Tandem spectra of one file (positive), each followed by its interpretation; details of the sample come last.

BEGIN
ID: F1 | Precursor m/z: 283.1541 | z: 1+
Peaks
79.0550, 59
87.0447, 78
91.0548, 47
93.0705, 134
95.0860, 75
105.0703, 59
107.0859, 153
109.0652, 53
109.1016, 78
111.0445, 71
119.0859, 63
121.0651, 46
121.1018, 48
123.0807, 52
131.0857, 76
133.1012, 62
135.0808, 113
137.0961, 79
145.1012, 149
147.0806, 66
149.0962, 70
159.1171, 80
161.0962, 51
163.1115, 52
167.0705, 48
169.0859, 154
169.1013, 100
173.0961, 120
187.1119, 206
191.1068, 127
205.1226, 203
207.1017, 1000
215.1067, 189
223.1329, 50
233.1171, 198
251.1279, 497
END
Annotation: Ion C15H23O5+, likely [M+H]+ of C15H22O5; structure open. tR 8.3 min.
Assigned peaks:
- 79.0550 C6H7+
- 87.0447 C4H7O2+
- 91.0548 C7H7+
- 93.0705 C7H9+
- 95.0860 C7H11+
- 105.0703 C8H9+
- 107.0859 C8H11+
- 109.0652 C7H9O+
- 109.1016 C8H13+
- 111.0445 C6H7O2+
- 119.0859 C9H11+
- 121.0651 C8H9O+
- 121.1018 C9H13+
- 123.0807 C8H11O+
- 131.0857 C10H11+
- 135.0808 C9H11O+
- 137.0961 C9H13O+
- 147.0806 C10H11O+
- 149.0962 C10H13O+
- 159.1171 C12H15+
- 161.0962 C11H13O+
- 163.1115 C11H15O+
- 167.0705 C9H11O3+
- 169.0859 C9H13O3+
- 169.1013 C13H13+
- 173.0961 C12H13O+
- 187.1119 C13H15O+
- 191.1068 C12H15O2+
- 205.1226 C13H17O2+
- 207.1017 C12H15O3+
- 215.1067 C14H15O2+
- 223.1329 C13H19O3+
- 233.1171 C14H17O3+
- 251.1279 C14H19O4+

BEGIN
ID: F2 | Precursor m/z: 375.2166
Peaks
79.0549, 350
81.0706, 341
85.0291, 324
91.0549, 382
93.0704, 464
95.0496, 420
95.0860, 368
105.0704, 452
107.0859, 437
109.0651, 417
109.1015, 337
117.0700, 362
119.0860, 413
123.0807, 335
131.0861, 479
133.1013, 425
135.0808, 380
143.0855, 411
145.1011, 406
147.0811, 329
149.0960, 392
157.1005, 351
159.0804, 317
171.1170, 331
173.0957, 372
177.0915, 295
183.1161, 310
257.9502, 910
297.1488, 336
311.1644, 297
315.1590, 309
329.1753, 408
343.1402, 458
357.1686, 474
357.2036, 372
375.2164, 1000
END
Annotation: Ion formula C22H31O5+; adduct and structure open. tR 8.3 min.
Assigned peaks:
- 79.0549 C6H7+
- 81.0706 C6H9+
- 85.0291 C4H5O2+
- 91.0549 C7H7+
- 93.0704 C7H9+
- 95.0496 C6H7O+
- 95.0860 C7H11+
- 105.0704 C8H9+
- 107.0859 C8H11+
- 109.0651 C7H9O+
- 109.1015 C8H13+
- 117.0700 C9H9+
- 119.0860 C9H11+
- 123.0807 C8H11O+
- 131.0861 C10H11+
- 135.0808 C9H11O+
- 143.0855 C11H11+
- 147.0811 C10H11O+
- 149.0960 C10H13O+
- 159.0804 C11H11O+
- 171.1170 C13H15+
- 173.0957 C12H13O+
- 177.0915 C11H13O2+
- 297.1488 C19H21O3+
- 311.1644 C20H23O3+
- 329.1753 C20H25O4+
- 375.2164 C22H31O5+ precursor

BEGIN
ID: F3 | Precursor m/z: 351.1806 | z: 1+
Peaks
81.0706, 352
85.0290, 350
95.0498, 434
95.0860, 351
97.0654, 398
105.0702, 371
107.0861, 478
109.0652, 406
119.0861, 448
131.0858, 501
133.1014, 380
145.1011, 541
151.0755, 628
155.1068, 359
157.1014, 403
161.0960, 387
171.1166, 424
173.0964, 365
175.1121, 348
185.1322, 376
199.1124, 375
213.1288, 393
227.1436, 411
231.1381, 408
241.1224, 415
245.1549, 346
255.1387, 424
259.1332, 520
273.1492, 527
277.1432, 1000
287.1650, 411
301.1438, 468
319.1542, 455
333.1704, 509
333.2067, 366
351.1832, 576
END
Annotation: Ion formula C19H27O6+; adduct and structure open. tR 8.3 min.
Assigned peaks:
- 81.0706 C6H9+
- 85.0290 C4H5O2+
- 95.0498 C6H7O+
- 95.0860 C7H11+
- 97.0654 C6H9O+
- 105.0702 C8H9+
- 107.0861 C8H11+
- 109.0652 C7H9O+
- 119.0861 C9H11+
- 131.0858 C10H11+
- 151.0755 C9H11O2+
- 155.1068 C9H15O2+
- 157.1014 C12H13+
- 161.0960 C11H13O+
- 171.1166 C13H15+
- 173.0964 C12H13O+
- 175.1121 C12H15O+
- 185.1322 C14H17+
- 199.1124 C14H15O+
- 213.1288 C15H17O+
- 227.1436 C16H19O+
- 231.1381 C15H19O2+
- 241.1224 C16H17O2+
- 245.1549 C16H21O2+
- 255.1387 C17H19O2+
- 259.1332 C16H19O3+
- 273.1492 C17H21O3+
- 287.1650 C18H23O3+
- 301.1438 C18H21O4+
- 319.1542 C18H23O5+
- 333.1704 C19H25O5+
- 351.1832 C19H27O6+ precursor

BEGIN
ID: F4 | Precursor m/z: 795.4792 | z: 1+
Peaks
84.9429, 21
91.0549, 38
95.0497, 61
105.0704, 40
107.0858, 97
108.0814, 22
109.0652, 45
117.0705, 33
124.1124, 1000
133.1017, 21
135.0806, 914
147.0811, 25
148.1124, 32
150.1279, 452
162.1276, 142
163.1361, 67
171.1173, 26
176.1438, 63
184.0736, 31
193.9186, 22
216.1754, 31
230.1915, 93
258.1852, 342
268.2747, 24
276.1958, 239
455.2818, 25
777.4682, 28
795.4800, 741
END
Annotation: Low-mass fragments fit 150.1279 C10H16N+, 135.0806 C9H11O+, 124.1124 C8H14N+, 107.0858 C8H11+, 95.0497 C6H7O+. tR 8.3 min.

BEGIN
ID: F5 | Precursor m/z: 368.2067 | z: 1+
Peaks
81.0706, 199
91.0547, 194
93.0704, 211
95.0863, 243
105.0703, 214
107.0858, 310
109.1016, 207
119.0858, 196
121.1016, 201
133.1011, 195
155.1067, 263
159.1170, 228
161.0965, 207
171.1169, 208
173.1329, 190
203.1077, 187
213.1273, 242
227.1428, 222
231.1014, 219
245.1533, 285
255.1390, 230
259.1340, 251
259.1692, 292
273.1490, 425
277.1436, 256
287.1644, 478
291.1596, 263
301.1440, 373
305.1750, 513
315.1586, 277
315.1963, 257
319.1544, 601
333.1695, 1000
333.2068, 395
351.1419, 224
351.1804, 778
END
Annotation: Ion C19H30NO6+, likely [M+NH4]+ of C19H26O6; structure open. tR 8.4 min.
Assigned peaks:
- 81.0706 C6H9+
- 91.0547 C7H7+
- 93.0704 C7H9+
- 95.0863 C7H11+
- 105.0703 C8H9+
- 107.0858 C8H11+
- 109.1016 C8H13+
- 119.0858 C9H11+
- 121.1016 C9H13+
- 155.1067 C9H15O2+
- 159.1170 C12H15+
- 161.0965 C11H13O+
- 171.1169 C13H15+
- 173.1329 C13H17+
- 203.1077 C13H15O2+
- 227.1428 C16H19O+
- 255.1390 C17H19O2+
- 259.1340 C16H19O3+
- 259.1692 C17H23O2+
- 273.1490 C17H21O3+
- 277.1436 C16H21O4+
- 287.1644 C18H23O3+
- 291.1596 C17H23O4+
- 301.1440 C18H21O4+
- 305.1750 C18H25O4+
- 319.1544 C18H23O5+
- 351.1804 C19H27O6+

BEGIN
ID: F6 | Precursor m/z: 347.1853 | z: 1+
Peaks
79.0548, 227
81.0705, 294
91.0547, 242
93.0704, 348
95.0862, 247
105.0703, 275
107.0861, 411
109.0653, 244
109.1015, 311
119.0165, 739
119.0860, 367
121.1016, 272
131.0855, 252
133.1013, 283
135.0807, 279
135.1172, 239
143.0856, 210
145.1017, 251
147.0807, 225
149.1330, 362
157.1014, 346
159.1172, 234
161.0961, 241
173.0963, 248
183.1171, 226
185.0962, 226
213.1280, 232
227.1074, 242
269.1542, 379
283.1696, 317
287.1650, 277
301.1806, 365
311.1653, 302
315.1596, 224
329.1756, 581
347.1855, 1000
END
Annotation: Ion formula C20H27O5+; adduct and structure open. tR 8.4 min.
Assigned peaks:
- 79.0548 C6H7+
- 81.0705 C6H9+
- 91.0547 C7H7+
- 93.0704 C7H9+
- 95.0862 C7H11+
- 105.0703 C8H9+
- 107.0861 C8H11+
- 109.0653 C7H9O+
- 109.1015 C8H13+
- 119.0860 C9H11+
- 121.1016 C9H13+
- 131.0855 C10H11+
- 135.0807 C9H11O+
- 135.1172 C10H15+
- 143.0856 C11H11+
- 147.0807 C10H11O+
- 149.1330 C11H17+
- 157.1014 C12H13+
- 159.1172 C12H15+
- 161.0961 C11H13O+
- 173.0963 C12H13O+
- 183.1171 C14H15+
- 185.0962 C13H13O+
- 213.1280 C15H17O+
- 227.1074 C15H15O2+
- 269.1542 C18H21O2+
- 283.1696 C19H23O2+
- 287.1650 C18H23O3+
- 301.1806 C19H25O3+
- 311.1653 C20H23O3+
- 315.1596 C19H23O4+
- 329.1756 C20H25O4+
- 347.1855 C20H27O5+ precursor

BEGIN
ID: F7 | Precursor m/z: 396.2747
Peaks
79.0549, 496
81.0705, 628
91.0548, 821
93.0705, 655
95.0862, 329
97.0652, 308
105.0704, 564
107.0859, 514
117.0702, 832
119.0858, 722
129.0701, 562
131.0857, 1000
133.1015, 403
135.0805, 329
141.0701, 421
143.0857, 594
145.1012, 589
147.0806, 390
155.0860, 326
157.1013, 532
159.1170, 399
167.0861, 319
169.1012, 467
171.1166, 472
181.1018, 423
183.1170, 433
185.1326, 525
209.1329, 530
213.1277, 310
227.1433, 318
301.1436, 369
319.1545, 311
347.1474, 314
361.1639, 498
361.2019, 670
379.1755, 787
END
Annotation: Ion C22H38NO5+, likely [M+NH4]+ of C22H34O5; structure open. tR 8.5 min.
Assigned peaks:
- 79.0549 C6H7+
- 81.0705 C6H9+
- 91.0548 C7H7+
- 93.0705 C7H9+
- 95.0862 C7H11+
- 97.0652 C6H9O+
- 105.0704 C8H9+
- 107.0859 C8H11+
- 117.0702 C9H9+
- 119.0858 C9H11+
- 129.0701 C10H9+
- 131.0857 C10H11+
- 135.0805 C9H11O+
- 141.0701 C11H9+
- 143.0857 C11H11+
- 147.0806 C10H11O+
- 155.0860 C12H11+
- 157.1013 C12H13+
- 159.1170 C12H15+
- 167.0861 C13H11+
- 169.1012 C13H13+
- 171.1166 C13H15+
- 181.1018 C14H13+
- 183.1170 C14H15+
- 185.1326 C14H17+
- 209.1329 C16H17+
- 213.1277 C15H17O+

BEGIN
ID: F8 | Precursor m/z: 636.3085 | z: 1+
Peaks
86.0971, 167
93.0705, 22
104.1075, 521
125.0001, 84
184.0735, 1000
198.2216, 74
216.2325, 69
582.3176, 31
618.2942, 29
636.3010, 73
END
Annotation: Formula candidates: C36H47NO7P+ (score 0.65, explains 85%). If right, neutral C36H46NO7P, [M+H]+. Under C36H47NO7P+: assigned ions: 216.2325 C13H30NO+, 198.2216 C13H28N+, 184.0735 C5H15NO4P+, 125.0001 C2H6O4P+, 104.1075 C5H14NO+, 86.0971 C5H12N+. tR 8.5 min.

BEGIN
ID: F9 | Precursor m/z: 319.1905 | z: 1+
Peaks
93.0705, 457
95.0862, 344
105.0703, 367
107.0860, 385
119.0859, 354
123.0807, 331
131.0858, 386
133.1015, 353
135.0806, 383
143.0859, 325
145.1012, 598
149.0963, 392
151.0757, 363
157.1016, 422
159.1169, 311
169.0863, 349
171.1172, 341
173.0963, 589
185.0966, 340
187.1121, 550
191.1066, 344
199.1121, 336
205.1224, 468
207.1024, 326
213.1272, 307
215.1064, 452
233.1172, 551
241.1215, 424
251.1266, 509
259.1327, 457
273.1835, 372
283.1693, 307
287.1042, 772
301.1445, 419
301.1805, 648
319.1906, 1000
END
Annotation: Ion formula C19H27O4+; adduct and structure open. tR 8.6 min.
Assigned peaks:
- 93.0705 C7H9+
- 95.0862 C7H11+
- 105.0703 C8H9+
- 107.0860 C8H11+
- 119.0859 C9H11+
- 123.0807 C8H11O+
- 131.0858 C10H11+
- 135.0806 C9H11O+
- 143.0859 C11H11+
- 149.0963 C10H13O+
- 151.0757 C9H11O2+
- 157.1016 C12H13+
- 159.1169 C12H15+
- 169.0863 C9H13O3+
- 171.1172 C13H15+
- 173.0963 C12H13O+
- 185.0966 C13H13O+
- 187.1121 C13H15O+
- 191.1066 C12H15O2+
- 199.1121 C14H15O+
- 205.1224 C13H17O2+
- 207.1024 C12H15O3+
- 213.1272 C15H17O+
- 215.1064 C14H15O2+
- 233.1172 C14H17O3+
- 283.1693 C19H23O2+
- 301.1805 C19H25O3+
- 319.1906 C19H27O4+ precursor

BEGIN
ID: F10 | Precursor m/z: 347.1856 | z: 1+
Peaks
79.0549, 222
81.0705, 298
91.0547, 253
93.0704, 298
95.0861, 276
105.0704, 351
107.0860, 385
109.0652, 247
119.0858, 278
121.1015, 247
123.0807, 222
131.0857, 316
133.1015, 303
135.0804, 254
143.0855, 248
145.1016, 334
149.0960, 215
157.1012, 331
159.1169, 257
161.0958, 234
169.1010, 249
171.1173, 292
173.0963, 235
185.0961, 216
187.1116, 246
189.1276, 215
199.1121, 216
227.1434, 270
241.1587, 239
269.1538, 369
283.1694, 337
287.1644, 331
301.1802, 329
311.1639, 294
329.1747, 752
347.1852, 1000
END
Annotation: Ion formula C20H27O5+; adduct and structure open. tR 8.6 min.
Assigned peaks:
- 79.0549 C6H7+
- 81.0705 C6H9+
- 91.0547 C7H7+
- 93.0704 C7H9+
- 95.0861 C7H11+
- 105.0704 C8H9+
- 107.0860 C8H11+
- 109.0652 C7H9O+
- 119.0858 C9H11+
- 121.1015 C9H13+
- 123.0807 C8H11O+
- 131.0857 C10H11+
- 135.0804 C9H11O+
- 143.0855 C11H11+
- 149.0960 C10H13O+
- 157.1012 C12H13+
- 159.1169 C12H15+
- 161.0958 C11H13O+
- 169.1010 C13H13+
- 171.1173 C13H15+
- 173.0963 C12H13O+
- 185.0961 C13H13O+
- 187.1116 C13H15O+
- 189.1276 C13H17O+
- 199.1121 C14H15O+
- 227.1434 C16H19O+
- 241.1587 C17H21O+
- 269.1538 C18H21O2+
- 283.1694 C19H23O2+
- 287.1644 C18H23O3+
- 301.1802 C19H25O3+
- 347.1852 C20H27O5+ precursor

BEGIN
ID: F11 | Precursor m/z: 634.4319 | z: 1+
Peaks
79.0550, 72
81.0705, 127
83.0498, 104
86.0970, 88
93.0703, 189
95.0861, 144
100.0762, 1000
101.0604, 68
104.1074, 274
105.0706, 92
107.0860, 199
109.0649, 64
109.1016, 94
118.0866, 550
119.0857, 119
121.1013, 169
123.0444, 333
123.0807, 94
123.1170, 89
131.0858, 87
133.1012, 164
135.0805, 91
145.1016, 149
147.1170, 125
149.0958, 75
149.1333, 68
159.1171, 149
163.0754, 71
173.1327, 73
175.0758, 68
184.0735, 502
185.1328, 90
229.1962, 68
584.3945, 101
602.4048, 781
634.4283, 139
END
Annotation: Low-mass fragments fit 173.1327 C13H17+, 159.1171 C12H15+, 149.1333 C11H17+, 147.1170 C11H15+, 135.0805 C9H11O+, 131.0858 C10H11+, 123.1170 C9H15+, 123.0807 C8H11O+, 123.0444 C7H7O2+, 121.1013 C9H13+, 119.0857 C9H11+, 118.0866 C5H12NO2+, 109.1016 C8H13+, 109.0649 C7H9O+, 107.0860 C8H11+, 105.0706 C8H9+, 104.1074 C5H14NO+, 101.0604 C5H9O2+, 100.0762 C5H10NO+, 95.0861 C7H11+, 93.0703 C7H9+, 86.0970 C5H12N+, 83.0498 C5H7O+, 81.0705 C6H9+. tR 8.6 min.

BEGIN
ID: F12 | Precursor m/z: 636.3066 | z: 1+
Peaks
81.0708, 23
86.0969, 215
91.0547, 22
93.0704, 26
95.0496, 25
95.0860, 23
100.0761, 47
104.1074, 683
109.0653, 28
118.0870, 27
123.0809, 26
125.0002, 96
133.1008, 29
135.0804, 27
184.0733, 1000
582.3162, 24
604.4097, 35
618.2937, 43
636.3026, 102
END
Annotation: Formula candidates: C38H42N3O6+ (score 0.60, explains 77%). If right, neutral C38H41N3O6, [M+H]+. Under C38H42N3O6+: peaks explained: 104.1074 C5H14NO+, 100.0761 C5H10NO+, 86.0969 C5H12N+. tR 8.6 min.

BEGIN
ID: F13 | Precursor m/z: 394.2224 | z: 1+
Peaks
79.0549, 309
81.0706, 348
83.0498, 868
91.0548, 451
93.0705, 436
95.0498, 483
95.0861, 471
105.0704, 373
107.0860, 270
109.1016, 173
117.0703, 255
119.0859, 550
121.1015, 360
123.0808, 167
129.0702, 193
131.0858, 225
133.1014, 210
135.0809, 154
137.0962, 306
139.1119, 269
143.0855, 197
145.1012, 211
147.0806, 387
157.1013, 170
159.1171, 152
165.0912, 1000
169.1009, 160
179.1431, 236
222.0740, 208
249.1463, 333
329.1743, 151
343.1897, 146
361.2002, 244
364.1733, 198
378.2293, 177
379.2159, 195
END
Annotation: Best ion formula, uncertain: C21H32NO6+. tR 8.8 min.
Assigned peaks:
- 79.0549 C6H7+
- 81.0706 C6H9+
- 83.0498 C5H7O+
- 91.0548 C7H7+
- 93.0705 C7H9+
- 95.0498 C6H7O+
- 95.0861 C7H11+
- 105.0704 C8H9+
- 107.0860 C8H11+
- 109.1016 C8H13+
- 117.0703 C9H9+
- 119.0859 C9H11+
- 121.1015 C9H13+
- 123.0808 C8H11O+
- 129.0702 C10H9+
- 131.0858 C10H11+
- 135.0809 C9H11O+
- 137.0962 C9H13O+
- 139.1119 C9H15O+
- 143.0855 C11H11+
- 147.0806 C10H11O+
- 157.1013 C12H13+
- 159.1171 C12H15+
- 165.0912 C10H13O2+
- 169.1009 C13H13+
- 179.1431 C12H19O+

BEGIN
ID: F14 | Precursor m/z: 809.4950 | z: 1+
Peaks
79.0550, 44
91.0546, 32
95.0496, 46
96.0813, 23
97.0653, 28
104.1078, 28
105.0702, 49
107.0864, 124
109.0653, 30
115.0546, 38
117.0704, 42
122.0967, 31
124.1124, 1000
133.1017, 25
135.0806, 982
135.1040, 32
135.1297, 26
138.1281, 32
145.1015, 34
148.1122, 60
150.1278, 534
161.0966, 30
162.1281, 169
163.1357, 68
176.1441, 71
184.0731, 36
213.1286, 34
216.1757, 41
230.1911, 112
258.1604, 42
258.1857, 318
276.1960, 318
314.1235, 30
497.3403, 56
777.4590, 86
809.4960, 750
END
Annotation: Low-mass fragments fit 162.1281 C11H16N+, 150.1278 C10H16N+, 148.1122 C10H14N+, 135.0806 C9H11O+, 124.1124 C8H14N+. tR 8.8 min.

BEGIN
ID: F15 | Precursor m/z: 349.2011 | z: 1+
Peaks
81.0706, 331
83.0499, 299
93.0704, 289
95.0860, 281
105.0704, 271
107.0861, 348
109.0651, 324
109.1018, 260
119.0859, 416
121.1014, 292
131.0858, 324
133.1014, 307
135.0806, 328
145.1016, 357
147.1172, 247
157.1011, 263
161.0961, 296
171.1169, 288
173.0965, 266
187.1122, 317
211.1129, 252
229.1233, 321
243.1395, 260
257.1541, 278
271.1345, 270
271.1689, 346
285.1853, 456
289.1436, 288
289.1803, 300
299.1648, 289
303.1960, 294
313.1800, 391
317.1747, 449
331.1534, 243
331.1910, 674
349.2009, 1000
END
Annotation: Ion C20H29O5+, likely [M+H]+ of C20H28O5; structure open. tR 8.8 min.
Assigned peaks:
- 81.0706 C6H9+
- 83.0499 C5H7O+
- 93.0704 C7H9+
- 95.0860 C7H11+
- 105.0704 C8H9+
- 107.0861 C8H11+
- 109.0651 C7H9O+
- 109.1018 C8H13+
- 119.0859 C9H11+
- 121.1014 C9H13+
- 131.0858 C10H11+
- 135.0806 C9H11O+
- 147.1172 C11H15+
- 157.1011 C12H13+
- 161.0961 C11H13O+
- 171.1169 C13H15+
- 173.0965 C12H13O+
- 187.1122 C13H15O+
- 229.1233 C15H17O2+
- 243.1395 C16H19O2+
- 257.1541 C17H21O2+
- 271.1345 C17H19O3+
- 285.1853 C19H25O2+
- 289.1436 C17H21O4+
- 289.1803 C18H25O3+
- 299.1648 C19H23O3+
- 303.1960 C19H27O3+
- 313.1800 C20H25O3+
- 331.1910 C20H27O4+
- 349.2009 C20H29O5+ precursor

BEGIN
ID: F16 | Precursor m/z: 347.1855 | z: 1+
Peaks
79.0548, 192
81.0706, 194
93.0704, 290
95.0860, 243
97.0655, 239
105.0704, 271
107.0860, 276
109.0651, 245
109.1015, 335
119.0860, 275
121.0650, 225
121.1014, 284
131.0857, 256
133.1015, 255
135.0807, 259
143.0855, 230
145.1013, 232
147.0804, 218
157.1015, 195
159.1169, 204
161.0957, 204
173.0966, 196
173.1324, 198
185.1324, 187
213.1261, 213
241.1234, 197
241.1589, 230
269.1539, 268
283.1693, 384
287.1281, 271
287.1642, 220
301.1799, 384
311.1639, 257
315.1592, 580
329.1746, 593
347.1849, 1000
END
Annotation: Ion formula C20H27O5+; adduct and structure open. tR 8.8 min.
Assigned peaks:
- 79.0548 C6H7+
- 81.0706 C6H9+
- 93.0704 C7H9+
- 95.0860 C7H11+
- 97.0655 C6H9O+
- 105.0704 C8H9+
- 107.0860 C8H11+
- 109.0651 C7H9O+
- 109.1015 C8H13+
- 119.0860 C9H11+
- 121.0650 C8H9O+
- 121.1014 C9H13+
- 131.0857 C10H11+
- 135.0807 C9H11O+
- 143.0855 C11H11+
- 147.0804 C10H11O+
- 157.1015 C12H13+
- 159.1169 C12H15+
- 161.0957 C11H13O+
- 173.0966 C12H13O+
- 173.1324 C13H17+
- 185.1324 C14H17+
- 241.1234 C16H17O2+
- 241.1589 C17H21O+
- 269.1539 C18H21O2+
- 283.1693 C19H23O2+
- 287.1281 C17H19O4+
- 287.1642 C18H23O3+
- 301.1799 C19H25O3+
- 315.1592 C19H23O4+
- 347.1849 C20H27O5+ precursor

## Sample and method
Source given for the study: environmental samples
Instrument: Q Exactive
Preparation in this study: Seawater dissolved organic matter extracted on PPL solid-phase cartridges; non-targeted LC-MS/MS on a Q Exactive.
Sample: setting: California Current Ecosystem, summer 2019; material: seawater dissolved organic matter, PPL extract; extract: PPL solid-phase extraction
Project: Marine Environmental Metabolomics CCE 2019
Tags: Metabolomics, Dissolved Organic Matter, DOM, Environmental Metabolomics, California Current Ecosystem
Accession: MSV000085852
